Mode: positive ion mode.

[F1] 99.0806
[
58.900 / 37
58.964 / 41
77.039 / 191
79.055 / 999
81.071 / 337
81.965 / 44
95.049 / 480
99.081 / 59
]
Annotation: Ion C6H11O+, likely [M+H]+ of C6H10O; structure open. It comes off at 7.3 min.

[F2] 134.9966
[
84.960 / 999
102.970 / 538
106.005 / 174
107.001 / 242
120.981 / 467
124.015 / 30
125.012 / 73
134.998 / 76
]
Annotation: Reads as metal adduct ion. It comes off at 6.9 min.

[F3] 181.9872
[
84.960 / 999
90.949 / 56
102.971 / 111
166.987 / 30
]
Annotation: Reads as inorganic or metal-containing ion. This scan alone may not settle the call. It comes off at 6.9 min.

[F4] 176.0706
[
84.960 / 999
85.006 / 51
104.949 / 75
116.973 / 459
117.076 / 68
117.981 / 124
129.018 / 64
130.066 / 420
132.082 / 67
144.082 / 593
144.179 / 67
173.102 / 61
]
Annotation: The ion is C10H10NO2+. Much of the strong signal is not assigned to this ion. It comes off at 7.1 min.

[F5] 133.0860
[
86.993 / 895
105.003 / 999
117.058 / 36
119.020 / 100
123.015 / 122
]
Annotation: Best ion formula, uncertain: C6H13O3+. Much of the strong signal is not assigned to this ion. It comes off at 6.8 min.

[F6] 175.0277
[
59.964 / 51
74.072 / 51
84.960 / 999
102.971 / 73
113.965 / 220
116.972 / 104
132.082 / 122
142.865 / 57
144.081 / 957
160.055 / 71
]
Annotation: Reads as inorganic or metal-containing ion. It comes off at 6.9 min.

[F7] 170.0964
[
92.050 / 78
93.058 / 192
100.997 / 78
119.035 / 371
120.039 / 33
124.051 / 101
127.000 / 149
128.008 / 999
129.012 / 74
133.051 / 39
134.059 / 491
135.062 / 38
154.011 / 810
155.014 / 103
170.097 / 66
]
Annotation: The ion is C12H12N+. This scan alone may not settle the call. Much of the strong signal is not assigned to this ion. It comes off at 6.7 min.

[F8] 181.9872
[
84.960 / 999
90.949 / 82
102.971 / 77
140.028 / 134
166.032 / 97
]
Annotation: Reads as inorganic or metal-containing ion. This scan alone may not settle the call. It comes off at 7.3 min.

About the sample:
MS platform: Thermo Fusion
Run type: standard
Material: metabolite standards
Data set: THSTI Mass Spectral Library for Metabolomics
Tags: metabolomics, standards
